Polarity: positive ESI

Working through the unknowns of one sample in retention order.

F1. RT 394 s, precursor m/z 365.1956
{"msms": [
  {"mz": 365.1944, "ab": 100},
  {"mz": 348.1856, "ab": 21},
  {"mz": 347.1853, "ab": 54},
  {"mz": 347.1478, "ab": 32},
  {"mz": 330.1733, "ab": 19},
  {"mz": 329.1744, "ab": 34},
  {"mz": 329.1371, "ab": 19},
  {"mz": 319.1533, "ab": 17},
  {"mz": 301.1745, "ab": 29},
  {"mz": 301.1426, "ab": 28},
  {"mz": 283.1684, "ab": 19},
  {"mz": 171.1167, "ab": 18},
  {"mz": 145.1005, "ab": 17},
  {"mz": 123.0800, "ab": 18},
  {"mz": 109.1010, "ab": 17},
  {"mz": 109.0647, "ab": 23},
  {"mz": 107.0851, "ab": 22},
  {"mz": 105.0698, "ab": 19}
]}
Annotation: Ion C20H29O6+, likely [M+H]+ of C20H28O6; structure open. Confidence 0.83.
Fragment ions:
  105.0698 C8H9+
  107.0851 C8H11+
  109.0647 C7H9O+
  109.1010 C8H13+
  123.0800 C8H11O+
  145.1005 C11H13+
  171.1167 C13H15+
  283.1684 C19H23O2+ loss of CH6O4
  301.1426 C18H21O4+ loss of C2H8O2
  319.1533 C18H23O5+ loss of C2H6O
  329.1744 C20H25O4+ loss of 2 H2O
  347.1853 C20H27O5+ loss of H2O
  365.1944 C20H29O6+ (precursor)
Possible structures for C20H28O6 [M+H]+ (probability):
  Amarolide, CC1CC(O)C(=O)C2(C)C1CC1OC(=O)CC3C(C)C(=O)C(O)C2C13C, p=15%
  not listed, p=85%

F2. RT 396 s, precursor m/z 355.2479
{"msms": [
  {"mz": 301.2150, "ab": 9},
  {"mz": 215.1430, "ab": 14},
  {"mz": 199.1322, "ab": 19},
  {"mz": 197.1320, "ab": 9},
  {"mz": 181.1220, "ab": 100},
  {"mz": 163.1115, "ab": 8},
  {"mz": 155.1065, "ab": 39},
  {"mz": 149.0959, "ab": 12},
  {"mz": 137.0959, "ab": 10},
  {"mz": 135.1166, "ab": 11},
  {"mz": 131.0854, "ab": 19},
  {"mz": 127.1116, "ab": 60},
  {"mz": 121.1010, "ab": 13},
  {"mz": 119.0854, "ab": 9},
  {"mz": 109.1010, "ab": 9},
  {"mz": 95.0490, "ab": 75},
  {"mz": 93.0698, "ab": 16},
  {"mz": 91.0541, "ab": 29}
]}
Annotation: Best ion formula, uncertain: C20H35O5+. Confidence 0.59.
Fragment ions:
  91.0541 C7H7+
  93.0698 C7H9+
  95.0490 C6H7O+
  109.1010 C8H13+
  119.0854 C9H11+
  121.1010 C9H13+
  127.1116 C8H15O+
  131.0854 C10H11+
  135.1166 C10H15+
  137.0959 C9H13O+
  149.0959 C10H13O+
  155.1065 C9H15O2+
  163.1115 C11H15O+
  181.1220 C11H17O2+
  199.1322 C11H19O3+
  301.2150 C20H29O2+ loss of 3 H2O

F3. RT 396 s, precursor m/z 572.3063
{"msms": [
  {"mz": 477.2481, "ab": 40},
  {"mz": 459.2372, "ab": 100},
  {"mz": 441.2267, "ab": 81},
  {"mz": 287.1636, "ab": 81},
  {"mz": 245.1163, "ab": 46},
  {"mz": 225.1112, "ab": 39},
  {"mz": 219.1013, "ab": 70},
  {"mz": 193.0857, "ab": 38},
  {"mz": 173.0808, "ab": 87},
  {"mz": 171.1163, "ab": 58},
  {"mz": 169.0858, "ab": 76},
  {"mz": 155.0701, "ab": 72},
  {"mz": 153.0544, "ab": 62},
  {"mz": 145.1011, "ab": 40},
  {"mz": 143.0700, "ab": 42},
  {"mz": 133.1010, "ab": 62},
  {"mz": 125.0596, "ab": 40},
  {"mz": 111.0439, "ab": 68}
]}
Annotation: Ion C28H46NO11+, likely [M+NH4]+ of C28H42O11; structure open. Confidence 0.88.
Fragment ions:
  111.0439 C6H7O2+
  125.0596 C7H9O2+
  133.1010 C10H13+
  143.0700 C7H11O3+
  145.1011 C11H13+
  153.0544 C8H9O3+
  155.0701 C8H11O3+
  169.0858 C9H13O3+
  171.1163 C13H15+
  173.0808 C8H13O4+
  193.0857 C11H13O3+
  219.1013 C13H15O3+
  225.1112 C12H17O4+
  245.1163 C15H17O3+
  287.1636 C18H23O3+
  441.2267 C26H33O6+
  459.2372 C26H35O7+
  477.2481 C26H37O8+ loss of C2H9NO3

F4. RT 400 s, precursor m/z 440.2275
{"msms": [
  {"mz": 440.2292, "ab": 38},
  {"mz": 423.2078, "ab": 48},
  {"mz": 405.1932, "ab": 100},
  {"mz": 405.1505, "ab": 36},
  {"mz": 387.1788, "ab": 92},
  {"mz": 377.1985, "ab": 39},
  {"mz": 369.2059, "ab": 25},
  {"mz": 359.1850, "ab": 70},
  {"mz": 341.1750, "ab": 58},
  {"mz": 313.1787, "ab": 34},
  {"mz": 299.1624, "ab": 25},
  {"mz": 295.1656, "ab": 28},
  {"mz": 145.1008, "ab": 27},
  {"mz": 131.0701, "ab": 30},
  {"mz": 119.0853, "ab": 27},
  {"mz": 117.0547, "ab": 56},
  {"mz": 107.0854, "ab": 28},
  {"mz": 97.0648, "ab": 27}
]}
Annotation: Ion C22H34NO8+, likely [M+NH4]+ of C22H30O8; structure open. Confidence 0.96.
Fragment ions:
  97.0648 C6H9O+
  107.0854 C8H11+
  117.0547 C5H9O3+
  119.0853 C9H11+
  131.0701 C6H11O3+
  145.1008 C11H13+
  299.1624 C19H23O3+
  313.1787 C20H25O3+
  341.1750 C21H25O4+ loss of CH9NO4
  359.1850 C21H27O5+ loss of CH7NO3
  387.1788 C22H27O6+ loss of 2 H2O + NH3
  440.2292 C22H34NO8+ (precursor)

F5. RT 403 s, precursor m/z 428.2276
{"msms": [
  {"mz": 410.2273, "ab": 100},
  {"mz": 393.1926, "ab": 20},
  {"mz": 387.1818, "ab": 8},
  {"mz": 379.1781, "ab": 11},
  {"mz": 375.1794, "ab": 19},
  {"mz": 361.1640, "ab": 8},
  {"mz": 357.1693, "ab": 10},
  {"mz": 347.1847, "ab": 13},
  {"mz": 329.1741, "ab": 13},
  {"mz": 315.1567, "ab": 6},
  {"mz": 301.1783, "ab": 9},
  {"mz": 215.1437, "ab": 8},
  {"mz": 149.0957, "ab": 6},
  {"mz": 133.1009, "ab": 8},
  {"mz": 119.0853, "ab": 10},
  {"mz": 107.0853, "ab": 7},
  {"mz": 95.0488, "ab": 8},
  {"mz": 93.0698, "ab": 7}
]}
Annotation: Best ion formula, uncertain: C21H34NO8+.

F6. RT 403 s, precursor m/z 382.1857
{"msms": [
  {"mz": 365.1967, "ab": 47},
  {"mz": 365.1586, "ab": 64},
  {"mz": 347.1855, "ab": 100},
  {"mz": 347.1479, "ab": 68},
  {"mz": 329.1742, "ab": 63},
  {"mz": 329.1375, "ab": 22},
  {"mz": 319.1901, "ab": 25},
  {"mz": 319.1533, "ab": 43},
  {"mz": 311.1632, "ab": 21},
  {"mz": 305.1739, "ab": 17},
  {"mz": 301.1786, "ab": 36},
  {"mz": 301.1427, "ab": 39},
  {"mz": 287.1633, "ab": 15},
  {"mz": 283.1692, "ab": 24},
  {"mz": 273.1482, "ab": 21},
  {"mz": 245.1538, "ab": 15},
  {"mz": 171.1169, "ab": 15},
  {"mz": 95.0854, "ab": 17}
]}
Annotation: Ion C19H28NO7+, likely [M+NH4]+ of C19H24O7; structure open. Confidence 0.92.
Fragment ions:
  95.0854 C7H11+
  171.1169 C13H15+
  245.1538 C16H21O2+
  273.1482 C17H21O3+
  287.1633 C18H23O3+ loss of CH5NO4
  301.1427 C18H21O4+ loss of CH7NO3
  305.1739 C18H25O4+ loss of CH3NO3
  319.1533 C18H23O5+ loss of CH5NO2
  329.1375 C19H21O5+ loss of 2 H2O + NH3
  347.1479 C19H23O6+ loss of H2O + NH3
  365.1586 C19H25O7+ loss of NH3

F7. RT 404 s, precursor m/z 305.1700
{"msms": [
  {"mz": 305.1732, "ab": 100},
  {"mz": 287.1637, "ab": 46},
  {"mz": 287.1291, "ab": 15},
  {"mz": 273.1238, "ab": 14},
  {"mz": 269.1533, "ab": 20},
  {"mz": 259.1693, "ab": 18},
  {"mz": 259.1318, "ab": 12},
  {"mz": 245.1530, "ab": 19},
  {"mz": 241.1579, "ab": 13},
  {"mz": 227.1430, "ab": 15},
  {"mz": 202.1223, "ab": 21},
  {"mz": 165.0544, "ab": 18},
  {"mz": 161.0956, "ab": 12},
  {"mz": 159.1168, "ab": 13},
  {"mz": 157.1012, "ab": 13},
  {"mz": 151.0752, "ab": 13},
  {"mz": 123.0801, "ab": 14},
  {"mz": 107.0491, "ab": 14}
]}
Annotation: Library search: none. No confident formula. Low-mass fragments fit 159.1168 C12H15+, 157.1012 C12H13+, 107.0491 C7H7O+.

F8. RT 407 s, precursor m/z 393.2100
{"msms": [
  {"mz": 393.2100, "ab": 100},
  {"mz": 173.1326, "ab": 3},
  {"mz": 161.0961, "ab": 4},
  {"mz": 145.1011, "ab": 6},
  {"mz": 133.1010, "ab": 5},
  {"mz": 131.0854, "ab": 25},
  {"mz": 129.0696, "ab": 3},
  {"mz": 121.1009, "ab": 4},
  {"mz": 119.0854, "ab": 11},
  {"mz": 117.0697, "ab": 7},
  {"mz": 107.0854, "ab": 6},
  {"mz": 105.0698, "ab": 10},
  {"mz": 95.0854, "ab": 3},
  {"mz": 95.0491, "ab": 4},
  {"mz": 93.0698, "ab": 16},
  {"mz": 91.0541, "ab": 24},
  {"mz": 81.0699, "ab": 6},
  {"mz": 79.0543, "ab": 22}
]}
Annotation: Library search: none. Candidate ion formulas, none certain: C18H33O9+ (score 0.26, explains 94%). Low-mass fragments fit 173.1326 C13H17+, 145.1011 C11H13+, 133.1010 C10H13+, 131.0854 C10H11+, 129.0696 C10H9+, 121.1009 C9H13+, 119.0854 C9H11+, 117.0697 C9H9+, 107.0854 C8H11+, 105.0698 C8H9+, 95.0854 C7H11+, 95.0491 C6H7O+, 93.0698 C7H9+, 91.0541 C7H7+, 81.0699 C6H9+, 79.0543 C6H7+. Commonly read as 91.0541 (benzyl or tropylium), though other structures fit.

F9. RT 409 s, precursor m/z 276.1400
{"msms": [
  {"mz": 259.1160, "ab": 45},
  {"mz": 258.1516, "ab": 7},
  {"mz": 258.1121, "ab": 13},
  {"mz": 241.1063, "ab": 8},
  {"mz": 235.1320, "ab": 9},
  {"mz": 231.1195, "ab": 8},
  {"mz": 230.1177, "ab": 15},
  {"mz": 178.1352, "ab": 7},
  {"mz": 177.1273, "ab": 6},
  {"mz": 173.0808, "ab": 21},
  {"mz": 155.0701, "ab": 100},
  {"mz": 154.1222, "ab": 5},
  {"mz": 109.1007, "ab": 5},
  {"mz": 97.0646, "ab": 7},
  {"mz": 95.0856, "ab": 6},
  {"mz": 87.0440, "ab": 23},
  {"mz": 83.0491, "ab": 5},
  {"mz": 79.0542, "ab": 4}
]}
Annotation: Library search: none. No confident formula. Low-mass fragments fit 109.1007 C8H13+, 97.0646 C6H9O+, 95.0856 C7H11+.

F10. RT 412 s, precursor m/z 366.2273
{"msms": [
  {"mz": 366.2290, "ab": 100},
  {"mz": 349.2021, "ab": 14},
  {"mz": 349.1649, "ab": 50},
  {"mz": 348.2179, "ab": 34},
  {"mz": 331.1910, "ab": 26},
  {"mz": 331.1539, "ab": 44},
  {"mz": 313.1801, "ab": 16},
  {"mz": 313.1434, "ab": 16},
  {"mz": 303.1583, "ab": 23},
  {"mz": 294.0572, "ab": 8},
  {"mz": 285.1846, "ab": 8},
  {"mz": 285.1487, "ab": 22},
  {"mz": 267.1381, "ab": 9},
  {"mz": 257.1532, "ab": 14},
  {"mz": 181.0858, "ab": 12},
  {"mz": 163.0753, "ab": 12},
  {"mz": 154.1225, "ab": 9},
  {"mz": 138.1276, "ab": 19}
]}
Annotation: Best ion formula, uncertain: C20H32NO5+. Confidence 0.69.
Fragment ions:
  138.1276 C9H16N+
  154.1225 C9H16NO+
  163.0753 C10H11O2+
  181.0858 C10H13O3+
  257.1532 C17H21O2+
  267.1381 C18H19O2+ loss of C2H13NO3
  285.1487 C18H21O3+ loss of C2H11NO2
  285.1846 C19H25O2+ loss of CH7NO3
  303.1583 C18H23O4+ loss of C2H9NO
  313.1801 C20H25O3+ loss of 2 H2O + NH3
  331.1910 C20H27O4+ loss of H2O + NH3
  348.2179 C20H30NO4+ loss of H2O
  349.2021 C20H29O5+ loss of NH3
  366.2290 C20H32NO5+ (precursor)

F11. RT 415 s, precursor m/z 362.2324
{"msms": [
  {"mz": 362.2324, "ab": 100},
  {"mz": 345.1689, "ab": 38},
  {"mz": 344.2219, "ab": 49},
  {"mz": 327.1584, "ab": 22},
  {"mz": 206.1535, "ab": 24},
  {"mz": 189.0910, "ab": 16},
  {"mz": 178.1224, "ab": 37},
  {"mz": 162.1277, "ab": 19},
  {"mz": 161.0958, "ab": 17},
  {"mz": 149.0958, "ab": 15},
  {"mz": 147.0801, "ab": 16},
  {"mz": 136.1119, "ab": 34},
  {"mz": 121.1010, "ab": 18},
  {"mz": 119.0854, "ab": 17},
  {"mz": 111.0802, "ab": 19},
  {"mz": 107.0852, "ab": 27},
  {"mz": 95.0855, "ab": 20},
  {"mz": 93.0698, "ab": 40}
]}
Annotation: Ion C21H32NO4+, likely [M+H]+ of C21H31NO4; structure open. Confidence 0.82.
Fragment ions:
  93.0698 C7H9+
  95.0855 C7H11+
  107.0852 C8H11+
  111.0802 C7H11O+
  119.0854 C9H11+
  121.1010 C9H13+
  136.1119 C9H14N+
  147.0801 C10H11O+
  149.0958 C10H13O+
  161.0958 C11H13O+
  162.1277 C11H16N+
  178.1224 C11H16NO+
  189.0910 C12H13O2+
  206.1535 C13H20NO+
  344.2219 C21H30NO3+ loss of H2O
  362.2324 C21H32NO4+ (precursor)

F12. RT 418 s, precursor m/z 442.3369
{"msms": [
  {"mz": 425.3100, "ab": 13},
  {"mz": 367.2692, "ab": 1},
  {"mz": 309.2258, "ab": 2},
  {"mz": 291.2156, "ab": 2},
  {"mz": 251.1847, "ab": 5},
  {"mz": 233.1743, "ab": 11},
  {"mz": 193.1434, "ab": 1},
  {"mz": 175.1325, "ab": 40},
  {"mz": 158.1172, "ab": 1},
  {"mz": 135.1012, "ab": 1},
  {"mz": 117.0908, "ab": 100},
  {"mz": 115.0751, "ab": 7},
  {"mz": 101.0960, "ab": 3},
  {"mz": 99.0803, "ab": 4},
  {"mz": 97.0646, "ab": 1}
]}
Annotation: Likely PPG (7), CC(O)COC(C)COC(C)COC(C)COC(C)COC(C)COC(C)CO (C21H44O8, [M+NH4]+). Likely class: Organooxygen compounds. Confidence 0.76.
Fragment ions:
  115.0751 C6H11O2+
  117.0908 C6H13O2+
  175.1325 C9H19O3+
  233.1743 C12H25O4+
  251.1847 C12H27O5+
  425.3100 C21H45O8+ loss of NH3
Possible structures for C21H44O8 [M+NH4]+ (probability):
  PPG (7), CC(O)COC(C)COC(C)COC(C)COC(C)COC(C)COC(C)CO, p=76%
  CC(O)COCC(C)OCC(C)OCC(C)OCC(C)OCC(C)OCC(C)O, p=4%
  not listed, p=20%

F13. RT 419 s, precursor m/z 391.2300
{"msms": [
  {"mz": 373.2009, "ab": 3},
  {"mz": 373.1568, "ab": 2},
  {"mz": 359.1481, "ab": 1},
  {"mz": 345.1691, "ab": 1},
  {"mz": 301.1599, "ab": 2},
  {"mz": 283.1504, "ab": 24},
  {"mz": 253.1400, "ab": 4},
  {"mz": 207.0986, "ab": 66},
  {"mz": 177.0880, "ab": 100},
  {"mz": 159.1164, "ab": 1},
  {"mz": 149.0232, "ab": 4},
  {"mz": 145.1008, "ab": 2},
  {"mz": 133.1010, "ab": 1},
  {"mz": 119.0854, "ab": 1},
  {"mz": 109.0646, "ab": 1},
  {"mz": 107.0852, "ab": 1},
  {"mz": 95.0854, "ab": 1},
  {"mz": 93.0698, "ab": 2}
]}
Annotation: [M+H]+ of C15H30N6O6; probably Hexa(methoxymethyl)melamine, COCN(COC)c1nc(N(COC)COC)nc(N(COC)COC)n1 or a near isomer. Confidence 0.82.
Fragment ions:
  149.0232 C8H5O3+
  177.0880 C7H9N6+
  207.0986 C8H11N6O+
Possible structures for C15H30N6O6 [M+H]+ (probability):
  Hexa(methoxymethyl)melamine, COCN(COC)c1nc(N(COC)COC)nc(N(COC)COC)n1, p=41%
  not listed, p=59%

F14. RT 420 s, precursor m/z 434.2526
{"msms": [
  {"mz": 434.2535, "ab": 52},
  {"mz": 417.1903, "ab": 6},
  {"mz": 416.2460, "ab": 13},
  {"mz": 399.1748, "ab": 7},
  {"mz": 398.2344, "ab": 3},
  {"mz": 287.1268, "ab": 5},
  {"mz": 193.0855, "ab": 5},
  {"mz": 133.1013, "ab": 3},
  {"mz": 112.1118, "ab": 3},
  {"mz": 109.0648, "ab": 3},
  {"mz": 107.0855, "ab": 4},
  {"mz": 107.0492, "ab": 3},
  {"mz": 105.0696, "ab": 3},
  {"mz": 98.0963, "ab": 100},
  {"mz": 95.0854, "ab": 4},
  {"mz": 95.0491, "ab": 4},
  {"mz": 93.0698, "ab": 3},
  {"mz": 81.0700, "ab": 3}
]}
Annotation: Ion C24H36NO6+, likely [M+H]+ of C24H35NO6; structure open. Confidence 0.87.
Fragment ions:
  98.0963 C6H12N+
  107.0855 C8H11+
  193.0855 C11H13O3+
  287.1268 C17H19O4+
  434.2535 C24H36NO6+ (precursor)
Possible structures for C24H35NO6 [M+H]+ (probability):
  CC1=CC2OC(=O)C(CN3CCCCC3)C2C(OC(=O)C(C)C)CC(C)(O)C=CC1=O, p=11%
  not listed, p=89%

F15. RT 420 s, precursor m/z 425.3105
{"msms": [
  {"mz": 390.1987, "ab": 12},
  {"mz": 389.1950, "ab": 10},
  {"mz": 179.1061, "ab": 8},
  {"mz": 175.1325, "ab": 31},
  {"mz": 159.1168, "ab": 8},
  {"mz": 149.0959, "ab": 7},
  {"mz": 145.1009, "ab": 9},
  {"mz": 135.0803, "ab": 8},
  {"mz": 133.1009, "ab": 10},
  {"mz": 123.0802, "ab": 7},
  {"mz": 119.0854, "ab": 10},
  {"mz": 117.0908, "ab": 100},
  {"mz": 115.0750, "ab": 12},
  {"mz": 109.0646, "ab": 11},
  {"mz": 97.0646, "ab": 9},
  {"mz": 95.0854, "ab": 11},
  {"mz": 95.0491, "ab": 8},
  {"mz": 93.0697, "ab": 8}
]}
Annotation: [M+H]+ of C21H44O8; probably PPG (7), CC(O)COC(C)COC(C)COC(C)COC(C)COC(C)COC(C)CO or a near isomer. Likely class: Organooxygen compounds. Confidence 0.78.
Fragment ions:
  93.0697 C7H9+
  95.0491 C6H7O+
  95.0854 C7H11+
  97.0646 C6H9O+
  109.0646 C7H9O+
  115.0750 C6H11O2+
  117.0908 C6H13O2+
  119.0854 C9H11+
  123.0802 C8H11O+
  133.1009 C10H13+
  135.0803 C9H11O+
  145.1009 C11H13+
  149.0959 C10H13O+
  159.1168 C12H15+
  175.1325 C9H19O3+
  179.1061 C11H15O2+
Possible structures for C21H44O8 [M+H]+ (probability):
  PPG (7), CC(O)COC(C)COC(C)COC(C)COC(C)COC(C)COC(C)CO, p=29%
  CC(O)COCC(C)OCC(C)OCC(C)OCC(C)OCC(C)OCC(C)O, p=5%
  OCCCOCCCOCCCOCCCOCCCOCCCOCCCO, p=4%
  not listed, p=62%

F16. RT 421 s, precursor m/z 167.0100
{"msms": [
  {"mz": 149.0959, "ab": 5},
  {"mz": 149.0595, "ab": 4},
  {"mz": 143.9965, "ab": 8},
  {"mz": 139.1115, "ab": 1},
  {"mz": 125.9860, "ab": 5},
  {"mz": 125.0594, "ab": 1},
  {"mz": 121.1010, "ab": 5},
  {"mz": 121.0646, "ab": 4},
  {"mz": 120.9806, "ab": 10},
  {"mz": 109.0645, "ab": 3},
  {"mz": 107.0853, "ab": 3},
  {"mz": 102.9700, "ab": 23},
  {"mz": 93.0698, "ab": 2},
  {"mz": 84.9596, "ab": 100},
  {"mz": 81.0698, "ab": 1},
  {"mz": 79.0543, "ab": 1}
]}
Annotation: Probably not a sample metabolite as such: calcium adduct ion, CaC3H8N2O2Na+. Confidence 0.86.

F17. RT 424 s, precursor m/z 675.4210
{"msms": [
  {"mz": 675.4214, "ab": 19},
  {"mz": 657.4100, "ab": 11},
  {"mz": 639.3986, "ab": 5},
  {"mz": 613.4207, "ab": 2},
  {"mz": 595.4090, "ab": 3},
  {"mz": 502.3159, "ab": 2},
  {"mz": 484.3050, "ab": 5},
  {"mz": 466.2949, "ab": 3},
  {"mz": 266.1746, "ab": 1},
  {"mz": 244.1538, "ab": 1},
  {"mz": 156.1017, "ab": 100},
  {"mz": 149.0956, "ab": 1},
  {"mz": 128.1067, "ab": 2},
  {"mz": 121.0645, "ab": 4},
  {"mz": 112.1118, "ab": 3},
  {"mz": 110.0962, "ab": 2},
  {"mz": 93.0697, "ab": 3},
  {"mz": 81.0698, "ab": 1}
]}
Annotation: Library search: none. Candidate ion formulas, none certain: C37H59N2O9+ (score 0.53, explains 100%). The first would be C37H58N2O9 as [M+H]+. Assuming C37H59N2O9+: fragment formulas: 657.4100 C37H57N2O8+, 639.3986 C37H55N2O7+, 484.3050 C29H42NO5+, 156.1017 C8H14NO2+, 121.0645 C8H9O+. Losses from the precursor: H2O to 657.4100.

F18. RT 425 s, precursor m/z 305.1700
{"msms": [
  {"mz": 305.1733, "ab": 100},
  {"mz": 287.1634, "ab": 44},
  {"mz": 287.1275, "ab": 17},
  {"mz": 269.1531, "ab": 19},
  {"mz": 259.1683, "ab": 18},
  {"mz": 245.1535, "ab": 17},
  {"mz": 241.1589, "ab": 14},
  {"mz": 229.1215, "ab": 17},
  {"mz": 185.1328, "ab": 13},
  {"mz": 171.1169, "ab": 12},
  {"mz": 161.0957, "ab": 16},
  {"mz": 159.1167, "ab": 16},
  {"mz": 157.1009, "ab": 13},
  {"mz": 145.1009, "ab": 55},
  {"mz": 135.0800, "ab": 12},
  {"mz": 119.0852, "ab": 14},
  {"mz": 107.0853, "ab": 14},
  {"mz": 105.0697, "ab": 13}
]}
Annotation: Probably not a sample metabolite as such: calcium adduct ion, CaC13H31NO2S+. Confidence 0.53.

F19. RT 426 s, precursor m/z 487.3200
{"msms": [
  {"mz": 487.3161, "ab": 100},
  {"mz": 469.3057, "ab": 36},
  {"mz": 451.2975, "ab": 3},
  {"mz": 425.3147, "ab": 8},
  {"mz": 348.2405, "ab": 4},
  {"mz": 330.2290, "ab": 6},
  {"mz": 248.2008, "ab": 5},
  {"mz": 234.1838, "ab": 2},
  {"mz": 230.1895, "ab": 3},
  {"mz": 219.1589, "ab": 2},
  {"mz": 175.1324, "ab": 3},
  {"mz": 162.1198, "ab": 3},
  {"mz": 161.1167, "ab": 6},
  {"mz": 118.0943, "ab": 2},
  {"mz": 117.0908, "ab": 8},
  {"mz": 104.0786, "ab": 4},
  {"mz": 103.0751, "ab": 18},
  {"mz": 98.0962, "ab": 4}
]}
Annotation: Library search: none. No confident formula. Low-mass fragments fit 117.0908 C6H13O2+, 103.0751 C5H11O2+, 98.0962 C6H12N+.

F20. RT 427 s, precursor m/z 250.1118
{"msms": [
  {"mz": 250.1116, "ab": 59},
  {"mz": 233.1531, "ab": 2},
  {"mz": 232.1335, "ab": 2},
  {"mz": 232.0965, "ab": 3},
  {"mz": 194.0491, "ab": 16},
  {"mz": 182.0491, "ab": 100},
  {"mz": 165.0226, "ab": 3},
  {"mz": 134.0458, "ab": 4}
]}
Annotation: Tentatively N-(3-methylbut-2-enyl)-2-methylsulfanyl-7H-purin-6-amine, CSc1nc(NCC=C(C)C)c2[nH]cnc2n1 (C11H15N5S, [M+H]+). Confidence 0.61.
Fragment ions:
  182.0491 C6H8N5S+ loss of C5H8
  194.0491 C7H8N5S+ loss of C4H8
  250.1116 C11H16N5S+ (precursor)
Possible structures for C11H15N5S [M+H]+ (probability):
  N-(3-methylbut-2-enyl)-2-methylsulfanyl-7H-purin-6-amine, CSc1nc(NCC=C(C)C)c2[nH]cnc2n1, p=61%
  not listed, p=39%

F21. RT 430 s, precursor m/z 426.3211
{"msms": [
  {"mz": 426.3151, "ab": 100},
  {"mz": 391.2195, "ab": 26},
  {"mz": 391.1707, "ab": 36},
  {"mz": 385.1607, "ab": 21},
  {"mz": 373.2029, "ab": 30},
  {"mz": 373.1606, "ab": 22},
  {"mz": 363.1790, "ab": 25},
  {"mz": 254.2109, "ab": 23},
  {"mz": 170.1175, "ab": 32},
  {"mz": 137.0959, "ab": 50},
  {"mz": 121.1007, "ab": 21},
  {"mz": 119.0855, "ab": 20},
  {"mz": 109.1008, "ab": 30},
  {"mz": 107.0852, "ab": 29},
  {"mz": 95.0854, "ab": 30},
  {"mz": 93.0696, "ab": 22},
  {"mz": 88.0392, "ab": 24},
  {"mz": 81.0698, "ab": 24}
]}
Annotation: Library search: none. No confident formula. Low-mass fragments fit 170.1175 C9H16NO2+, 137.0959 C9H13O+, 121.1007 C9H13+, 119.0855 C9H11+, 109.1008 C8H13+, 107.0852 C8H11+, 95.0854 C7H11+, 93.0696 C7H9+, 88.0392 C3H6NO2+, 81.0698 C6H9+.

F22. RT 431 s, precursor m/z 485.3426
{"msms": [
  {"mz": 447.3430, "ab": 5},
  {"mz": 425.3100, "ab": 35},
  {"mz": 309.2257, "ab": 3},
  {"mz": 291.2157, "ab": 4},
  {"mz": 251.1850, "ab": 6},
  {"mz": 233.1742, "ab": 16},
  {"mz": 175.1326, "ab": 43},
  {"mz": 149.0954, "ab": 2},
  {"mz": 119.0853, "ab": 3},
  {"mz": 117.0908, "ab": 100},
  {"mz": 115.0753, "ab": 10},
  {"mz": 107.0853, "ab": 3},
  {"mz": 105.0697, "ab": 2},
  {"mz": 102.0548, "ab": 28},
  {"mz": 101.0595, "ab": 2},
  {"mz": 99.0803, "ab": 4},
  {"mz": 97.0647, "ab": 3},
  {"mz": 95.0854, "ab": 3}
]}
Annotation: Best ion formula, uncertain: C22H49N2O9+. Confidence 0.53.
Fragment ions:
  99.0803 C6H11O+
  102.0548 C4H8NO2+
  115.0753 C6H11O2+
  117.0908 C6H13O2+
  175.1326 C9H19O3+
  233.1742 C12H25O4+
  251.1850 C12H27O5+
  425.3100 C21H45O8+ loss of CH4N2O

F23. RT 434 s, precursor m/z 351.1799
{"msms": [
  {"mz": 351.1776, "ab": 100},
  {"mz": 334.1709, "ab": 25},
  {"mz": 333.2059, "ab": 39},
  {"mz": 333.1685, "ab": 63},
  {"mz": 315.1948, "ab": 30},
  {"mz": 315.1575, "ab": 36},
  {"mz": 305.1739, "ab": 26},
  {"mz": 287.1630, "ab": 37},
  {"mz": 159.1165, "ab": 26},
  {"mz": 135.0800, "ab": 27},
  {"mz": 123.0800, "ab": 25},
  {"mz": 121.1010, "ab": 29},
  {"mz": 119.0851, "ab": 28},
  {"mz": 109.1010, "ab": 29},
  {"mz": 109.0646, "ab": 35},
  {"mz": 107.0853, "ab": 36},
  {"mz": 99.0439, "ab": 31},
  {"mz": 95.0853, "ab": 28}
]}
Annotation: Ion C19H27O6+, likely [M+H]+ of C19H26O6; structure open. Confidence 0.86.
Fragment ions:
  95.0853 C7H11+
  99.0439 C5H7O2+
  107.0853 C8H11+
  109.0646 C7H9O+
  109.1010 C8H13+
  119.0851 C9H11+
  121.1010 C9H13+
  123.0800 C8H11O+
  135.0800 C9H11O+
  159.1165 C12H15+
  287.1630 C18H23O3+ loss of CH2O2 + H2O
  305.1739 C18H25O4+ loss of CH2O2
  315.1575 C19H23O4+ loss of 2 H2O
  333.1685 C19H25O5+ loss of H2O
  351.1776 C19H27O6+ (precursor)

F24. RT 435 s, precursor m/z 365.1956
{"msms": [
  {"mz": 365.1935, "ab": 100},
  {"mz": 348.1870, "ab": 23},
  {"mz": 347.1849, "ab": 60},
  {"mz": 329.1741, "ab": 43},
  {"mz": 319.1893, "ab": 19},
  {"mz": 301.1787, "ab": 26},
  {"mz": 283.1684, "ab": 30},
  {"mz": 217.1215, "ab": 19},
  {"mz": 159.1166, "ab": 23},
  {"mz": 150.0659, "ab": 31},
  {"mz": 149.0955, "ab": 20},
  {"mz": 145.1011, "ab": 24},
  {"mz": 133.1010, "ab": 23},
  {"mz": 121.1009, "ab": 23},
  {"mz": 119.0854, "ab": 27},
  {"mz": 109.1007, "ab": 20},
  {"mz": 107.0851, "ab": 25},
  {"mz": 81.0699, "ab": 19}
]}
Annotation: Ion C20H29O6+, likely [M+H]+ of C20H28O6; structure open. Confidence 0.83.
Fragment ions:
  81.0699 C6H9+
  107.0851 C8H11+
  109.1007 C8H13+
  119.0854 C9H11+
  121.1009 C9H13+
  133.1010 C10H13+
  145.1011 C11H13+
  149.0955 C10H13O+
  159.1166 C12H15+
  217.1215 C14H17O2+
  283.1684 C19H23O2+ loss of CH6O4
  301.1787 C19H25O3+ loss of CH2O2 + H2O
  319.1893 C19H27O4+ loss of CH2O2
  329.1741 C20H25O4+ loss of 2 H2O
  347.1849 C20H27O5+ loss of H2O
  365.1935 C20H29O6+ (precursor)

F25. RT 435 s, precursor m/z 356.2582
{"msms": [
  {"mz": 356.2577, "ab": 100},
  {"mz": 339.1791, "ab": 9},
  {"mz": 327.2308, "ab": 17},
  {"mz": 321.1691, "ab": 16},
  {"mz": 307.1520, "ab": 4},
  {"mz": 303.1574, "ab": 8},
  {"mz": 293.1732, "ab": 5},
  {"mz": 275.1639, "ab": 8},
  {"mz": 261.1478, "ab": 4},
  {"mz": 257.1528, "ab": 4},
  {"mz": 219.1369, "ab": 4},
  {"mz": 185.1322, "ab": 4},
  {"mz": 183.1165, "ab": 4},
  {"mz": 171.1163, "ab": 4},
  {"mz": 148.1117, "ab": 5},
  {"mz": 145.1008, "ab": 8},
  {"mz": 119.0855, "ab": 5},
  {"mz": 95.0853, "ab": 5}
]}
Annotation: Ion C23H34NO2+, likely [M+H]+ of C23H33NO2; structure open. Confidence 0.78.
Fragment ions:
  95.0853 C7H11+
  119.0855 C9H11+
  145.1008 C11H13+
  148.1117 C10H14N+
  171.1163 C13H15+
  183.1165 C14H15+
  185.1322 C14H17+
  219.1369 C14H19O2+
  257.1528 C17H21O2+ loss of C6H13N
  327.2308 C22H31O2+ loss of CH3N
  356.2577 C23H34NO2+ (precursor)
